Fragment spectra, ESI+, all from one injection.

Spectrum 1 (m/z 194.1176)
58.0658: I = 33.3 [C3H8N+], 81.0702: I = 5.8 [C6H9+], 89.0598: I = 9.6, 95.0857: I = 6.7 [C7H11+ (C4H5NO2 lost)], 109.9589: I = 9.7, 135.0441: I = 91.8 [C8H7O2+ (C3H9N lost)], 136.0473: I = 9.5, 141.9703: I = 9.2, 170.9734: I = 6.5, 194.1174: I = 100.0 [C11H16NO2+ (precursor)]
Call: Best ion formula, uncertain: C11H16NO2+. Confidence 0.66. It comes off at 5.5 min.
Structure candidates for C11H16NO2 [M]+, most likely first: (3-carboxyphenyl)methyl-trimethylazanium, C[N+](C)(C)Cc1cccc(C(=O)O)c1 (47%) | (4-carboxyphenyl)methyl-trimethylazanium, C[N+](C)(C)Cc1ccc(C(=O)O)cc1 (5%) | not listed (48%)

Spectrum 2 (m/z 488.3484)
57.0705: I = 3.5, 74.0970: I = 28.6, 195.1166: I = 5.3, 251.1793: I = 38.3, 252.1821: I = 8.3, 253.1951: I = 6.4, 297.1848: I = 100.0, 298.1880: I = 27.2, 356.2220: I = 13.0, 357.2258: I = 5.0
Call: Ranked ion formulas (unconfirmed): C28H46N3O4+ (score 0.13, explains 48%). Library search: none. It comes off at 5.5 min.

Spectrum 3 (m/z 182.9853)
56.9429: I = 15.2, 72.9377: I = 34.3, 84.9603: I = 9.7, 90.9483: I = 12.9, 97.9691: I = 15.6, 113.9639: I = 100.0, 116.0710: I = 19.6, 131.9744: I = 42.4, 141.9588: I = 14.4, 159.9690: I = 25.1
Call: Reads as inorganic or metal-containing ion. Confidence 0.80. It comes off at 5.6 min.

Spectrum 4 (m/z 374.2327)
74.0969: I = 23.5 [C4H12N+], 161.0958: I = 9.0 [C11H13O+], 187.1111: I = 10.2 [C13H15O+], 251.1794: I = 15.6 [C19H23+], 269.1896: I = 32.1 [C19H25O+], 288.2314: I = 12.6, 297.1850: I = 11.7 [C20H25O2+ (C2H7NO2 lost)], 315.1952: I = 100.0 [C20H27O3+ (C2H5NO lost)], 316.1978: I = 18.6, 330.2430: I = 16.9 [C21H32NO2+ (CO2 lost)]
Call: Best ion formula, uncertain: C22H32NO4+. Confidence 0.79. It comes off at 5.6 min.

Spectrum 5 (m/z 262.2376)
56.0502: I = 13.7 [C3H6N+], 57.0706: I = 8.9 [C4H9+], 58.0658: I = 10.3 [C3H8N+], 74.0607: I = 17.4 [C3H8NO+], 88.0762: I = 18.7 [C4H10NO+], 118.0865: I = 7.6 [C5H12NO2+], 122.0814: I = 12.3 [C4H12NO3+], 214.2165: I = 68.9 [C13H28NO+ (CH4O2 lost)], 215.2198: I = 10.9, 262.2376: I = 100.0 [C14H32NO3+ (precursor)]
Call: [M+H]+ of C14H31NO3; a weak lead is N,N-bis(2-hydroxyethyl)decan-1-amine oxide, CCCCCCCCCC[N+]([O-])(CCO)CCO or something close to it. Confidence 0.64. It comes off at 5.6 min.
Structure candidates for C14H31NO3 [M+H]+, most likely first: N,N-bis(2-hydroxyethyl)decan-1-amine oxide, CCCCCCCCCC[N+]([O-])(CCO)CCO (64%) | not listed (36%)

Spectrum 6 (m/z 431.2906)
57.0706: I = 9.9 [C4H9+], 74.0970: I = 100.0 [C4H12N+], 75.1003: I = 4.2, 253.1583: I = 10.7 [C18H21O+], 299.1640: I = 10.2 [C19H23O3+]
Call: Best ion formula, uncertain: C25H39N2O4+. This ion alone may not settle the call. Confidence 0.69. It comes off at 5.7 min.

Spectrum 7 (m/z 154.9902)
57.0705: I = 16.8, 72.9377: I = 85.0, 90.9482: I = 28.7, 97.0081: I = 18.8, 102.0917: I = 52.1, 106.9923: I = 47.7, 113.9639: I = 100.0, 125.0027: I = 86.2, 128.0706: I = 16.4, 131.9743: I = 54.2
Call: Likely iron adduct ion: FeC4H7N2O+. Confidence 0.90. It comes off at 5.7 min.

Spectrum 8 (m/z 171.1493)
57.0342: I = 57.8 [C3H5O+], 72.0450: I = 93.5 [C3H6NO+ (C6H13N lost)], 83.0863: I = 21.7 [C6H11+ (C3H8N2O lost)], 89.0714: I = 100.0 [C3H9N2O+ (C6H10 lost)], 131.9300: I = 17.3, 132.0808: I = 27.1, 146.0812: I = 32.6, 149.9404: I = 27.6, 150.0142: I = 21.5, 171.1491: I = 87.1 [C9H19N2O+ (precursor)]
Call: Likely formula C9H18N2O ([M+H]+, ion C9H19N2O+). Confidence 0.71. It comes off at 5.7 min.

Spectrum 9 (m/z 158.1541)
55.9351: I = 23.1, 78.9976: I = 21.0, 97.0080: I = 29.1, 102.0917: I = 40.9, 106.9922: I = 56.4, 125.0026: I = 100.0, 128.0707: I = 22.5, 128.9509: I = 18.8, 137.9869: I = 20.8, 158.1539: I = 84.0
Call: Best ion formula, uncertain: C9H20NO+. Some main peaks are unassigned, so the spectrum may be mixed. It comes off at 5.7 min.

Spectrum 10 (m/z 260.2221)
57.0704: I = 11.3 [C4H9+], 73.0287: I = 12.8 [C3H5O2+], 95.0857: I = 7.9 [C7H11+], 102.0554: I = 35.9 [C4H8NO2+], 107.0858: I = 5.9 [C8H11+], 116.0708: I = 100.0 [C5H10NO2+], 117.0739: I = 7.9, 119.0853: I = 5.7 [C9H11+], 214.2149: I = 6.2, 260.2220: I = 75.2 [C14H30NO3+ (precursor)]
Call: Likely formula C14H29NO3 ([M+H]+, ion C14H30NO3+). Confidence 0.85. It comes off at 5.8 min.

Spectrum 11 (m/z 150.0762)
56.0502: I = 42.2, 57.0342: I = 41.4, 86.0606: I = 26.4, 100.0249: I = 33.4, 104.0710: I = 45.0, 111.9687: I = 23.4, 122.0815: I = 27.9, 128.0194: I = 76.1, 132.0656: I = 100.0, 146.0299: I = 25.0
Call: Likely formula C5H11NO4 ([M+H]+, ion C5H12NO4+). Some main peaks are unassigned, so the spectrum may be mixed. It comes off at 5.9 min.

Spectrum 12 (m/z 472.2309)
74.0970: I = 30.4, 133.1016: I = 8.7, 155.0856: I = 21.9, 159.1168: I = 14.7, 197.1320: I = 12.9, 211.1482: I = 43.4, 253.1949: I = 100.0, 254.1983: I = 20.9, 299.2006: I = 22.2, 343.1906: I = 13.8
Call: By mass alone: 159.1168 C12H15+, 155.0856 C12H11+, 133.1016 C10H13+. No confident formula. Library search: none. It comes off at 5.9 min.

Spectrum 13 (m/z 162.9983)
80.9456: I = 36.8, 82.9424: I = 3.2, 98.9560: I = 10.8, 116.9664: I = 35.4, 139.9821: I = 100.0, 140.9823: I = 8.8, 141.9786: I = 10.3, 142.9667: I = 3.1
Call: Reads as inorganic or metal-containing ion. Confidence 0.80. It comes off at 6.0 min.

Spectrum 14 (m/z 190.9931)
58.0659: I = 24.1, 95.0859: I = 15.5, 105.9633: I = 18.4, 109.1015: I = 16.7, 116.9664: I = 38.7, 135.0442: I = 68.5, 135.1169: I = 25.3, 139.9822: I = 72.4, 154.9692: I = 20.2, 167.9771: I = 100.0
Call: Reads as inorganic or metal-containing ion. Confidence 0.80. It comes off at 6.0 min.

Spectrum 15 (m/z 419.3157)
57.0706: I = 28.5 [C4H9+], 71.0861: I = 49.5 [C5H11+], 74.0970: I = 100.0, 80.9485: I = 6.1, 85.1018: I = 23.8 [C6H13+], 90.9771: I = 5.0, 149.0228: I = 36.2 [C8H5O3+], 227.1419: I = 13.0, 228.1469: I = 5.8, 308.3320: I = 5.1
Call: Ion formula C26H43O4+; adduct and structure open. Class: Benzene and substituted derivatives. Confidence 1.00. It comes off at 6.0 min.

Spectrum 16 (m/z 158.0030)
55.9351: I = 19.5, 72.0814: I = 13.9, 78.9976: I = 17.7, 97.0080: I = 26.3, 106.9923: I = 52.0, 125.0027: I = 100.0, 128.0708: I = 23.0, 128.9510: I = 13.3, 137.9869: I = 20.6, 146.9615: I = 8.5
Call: No confident formula. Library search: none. It comes off at 6.1 min.

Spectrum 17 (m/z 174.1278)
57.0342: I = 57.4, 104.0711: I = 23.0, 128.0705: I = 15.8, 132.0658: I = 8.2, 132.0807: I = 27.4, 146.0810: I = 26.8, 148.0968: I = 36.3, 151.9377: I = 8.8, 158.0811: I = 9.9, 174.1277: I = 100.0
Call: Best ion formula, uncertain: C12H16N+. Some main peaks are unassigned, so the spectrum may be mixed. It comes off at 6.2 min.

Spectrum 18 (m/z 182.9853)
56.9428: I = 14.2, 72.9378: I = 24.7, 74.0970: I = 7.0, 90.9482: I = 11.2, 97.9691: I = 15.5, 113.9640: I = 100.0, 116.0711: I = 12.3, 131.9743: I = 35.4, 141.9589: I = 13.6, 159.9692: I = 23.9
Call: Reads as inorganic or metal-containing ion. Confidence 0.80. It comes off at 6.2 min.

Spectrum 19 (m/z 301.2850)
57.0704: I = 11.6 [C4H9+], 74.0971: I = 100.0 [C4H12N+], 75.1003: I = 5.7, 81.0704: I = 7.8 [C6H9+], 90.9769: I = 8.1, 95.0860: I = 7.4 [C7H11+], 109.1014: I = 8.5 [C8H13+], 147.1162: I = 6.2 [C11H15+], 173.1319: I = 5.9, 187.1113: I = 10.9
Call: Best ion formula, uncertain: C17H37N2O2+. This scan alone may not settle the call. Confidence 0.76. It comes off at 6.2 min.

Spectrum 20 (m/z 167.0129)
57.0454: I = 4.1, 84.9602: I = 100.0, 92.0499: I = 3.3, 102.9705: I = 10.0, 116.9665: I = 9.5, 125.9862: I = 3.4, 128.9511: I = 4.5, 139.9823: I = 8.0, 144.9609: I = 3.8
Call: Reads as inorganic or metal-containing ion. Confidence 0.80. It comes off at 6.2 min.

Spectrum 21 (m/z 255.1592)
57.0706: I = 21.6 [C4H9+], 95.0863: I = 9.5 [C7H11+], 109.1014: I = 27.9 [C8H13+], 137.0959: I = 7.4 [C9H13O+], 139.0753: I = 21.6 [C8H11O2+], 149.1327: I = 15.5 [C11H17+], 151.1482: I = 17.0 [C11H19+], 167.1435: I = 10.6 [C11H19O+ (C3H4O3 lost)], 195.1380: I = 100.0 [C12H19O2+ (C2H4O2 lost)], 196.1416: I = 14.8
Call: Likely formula C14H22O4 ([M+H]+, ion C14H23O4+). Confidence 0.89. It comes off at 6.2 min.

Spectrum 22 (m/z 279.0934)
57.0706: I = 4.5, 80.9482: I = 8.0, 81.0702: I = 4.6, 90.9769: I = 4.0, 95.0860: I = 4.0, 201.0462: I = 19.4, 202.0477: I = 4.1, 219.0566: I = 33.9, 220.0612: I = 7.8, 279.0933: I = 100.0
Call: Best ion formula, uncertain: C18H16OP+. It comes off at 6.2 min.

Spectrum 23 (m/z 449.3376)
70.9866: I = 4.7, 74.0970: I = 100.0 [C4H12N+], 75.1004: I = 8.6, 80.9484: I = 5.2, 195.2473: I = 5.2, 431.4713: I = 6.3
Call: Best ion formula, uncertain: C26H45N2O4+. This ion alone may not settle the call. Confidence 0.54. It comes off at 6.2 min.

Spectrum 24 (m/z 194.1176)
57.0706: I = 20.2 [C4H9+], 58.0659: I = 29.8 [C3H8N+], 89.0600: I = 8.9, 95.0861: I = 13.7 [C7H11+ (C4H5NO2 lost)], 109.1014: I = 14.6 [C8H13+ (C3H3NO2 lost)], 109.9587: I = 11.0, 111.0805: I = 8.4 [C7H11O+ (C4H5NO lost)], 135.0441: I = 93.7 [C8H7O2+ (C3H9N lost)], 149.1324: I = 9.0, 194.1176: I = 100.0 [C11H16NO2+ (precursor)]
Call: Likely formula C11H16NO2 ([M]+, ion C11H16NO2+). Confidence 0.77. It comes off at 6.3 min.
Structure candidates for C11H16NO2 [M]+, most likely first: (4-carboxyphenyl)methyl-trimethylazanium, C[N+](C)(C)Cc1ccc(C(=O)O)cc1 (46%) | not listed (54%)

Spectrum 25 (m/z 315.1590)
74.0970: I = 16.9, 95.0857: I = 7.2 [C7H11+], 149.0594: I = 13.5 [C9H9O2+], 187.0753: I = 100.0 [C12H11O2+], 187.1113: I = 12.7 [C13H15O+], 188.0784: I = 15.0, 199.0748: I = 13.3 [C13H11O2+], 213.0909: I = 9.0 [C14H13O2+], 269.1545: I = 7.0 [C18H21O2+ (CH2O2 lost)], 315.1575: I = 12.5 [C19H23O4+ (precursor)]
Call: Likely formula C19H22O4 ([M+H]+, ion C19H23O4+). Confidence 0.76. It comes off at 6.3 min.
Structure candidates for C19H22O4 [M+H]+, most likely first: CC(=O)c1ccc2c(c1)C(=O)CC1C(C)(C(=O)O)CCCC21C (53%) | not listed (47%)

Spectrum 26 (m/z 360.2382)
57.0706: I = 11.9 [C4H9+], 60.0450: I = 11.9 [C2H6NO+], 74.0970: I = 100.0 [C4H12N+], 133.1012: I = 13.8 [C10H13+], 147.1169: I = 14.7 [C11H15+], 173.1325: I = 8.9 [C13H17+], 193.1220: I = 18.0 [C12H17O2+], 255.2113: I = 26.0, 301.2164: I = 36.5, 302.2192: I = 9.9
Call: Best ion formula, uncertain: C18H34NO6+. This scan alone may not settle the call. Confidence 0.75. It comes off at 6.3 min.

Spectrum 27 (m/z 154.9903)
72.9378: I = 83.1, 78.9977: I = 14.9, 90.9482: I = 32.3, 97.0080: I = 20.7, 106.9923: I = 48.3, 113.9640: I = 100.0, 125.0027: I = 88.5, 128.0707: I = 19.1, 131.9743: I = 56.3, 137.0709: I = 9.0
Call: Likely iron adduct ion: FeC4H7N2O+. Confidence 0.90. It comes off at 6.3 min.

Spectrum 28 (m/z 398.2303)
57.0704: I = 7.7 [C4H9+], 74.0971: I = 75.3 [C4H12N+], 80.9481: I = 8.2, 303.3174: I = 3.8, 398.2299: I = 100.0 [C22H33NNaO4+ (precursor)]
Call: Likely formula C22H33NO4 ([M+Na]+, ion C22H33NNaO4+). This scan alone may not settle the call. Confidence 0.81. It comes off at 6.3 min.

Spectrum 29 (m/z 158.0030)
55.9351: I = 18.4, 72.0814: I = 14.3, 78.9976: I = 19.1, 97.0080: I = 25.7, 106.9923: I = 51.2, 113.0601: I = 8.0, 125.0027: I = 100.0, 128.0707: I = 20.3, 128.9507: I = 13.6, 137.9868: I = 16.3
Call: No confident formula. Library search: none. It comes off at 6.5 min.

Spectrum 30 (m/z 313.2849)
57.0706: I = 8.8 [C4H9+], 74.0970: I = 100.0 [C4H12N+], 75.1002: I = 7.1, 147.0805: I = 52.6 [C10H11O+], 148.0841: I = 5.4, 161.0967: I = 3.4, 187.0747: I = 3.3, 187.1117: I = 10.0, 218.9235: I = 6.0, 269.1895: I = 4.0
Call: Best ion formula, uncertain: C18H37N2O2+. This ion alone may not settle the call. Confidence 0.86. It comes off at 6.5 min.

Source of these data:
Source given for the study: environmental samples
Mass spectrometer: Q Exactive HF
Preparation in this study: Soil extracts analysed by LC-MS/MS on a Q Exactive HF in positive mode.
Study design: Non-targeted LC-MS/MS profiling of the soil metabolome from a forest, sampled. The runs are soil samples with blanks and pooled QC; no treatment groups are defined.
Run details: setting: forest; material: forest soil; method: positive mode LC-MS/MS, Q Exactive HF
Dataset: Tuebingen Forest Soil Meta-Metabolome
Keywords: Soil, Meta-Metabolome
MassIVE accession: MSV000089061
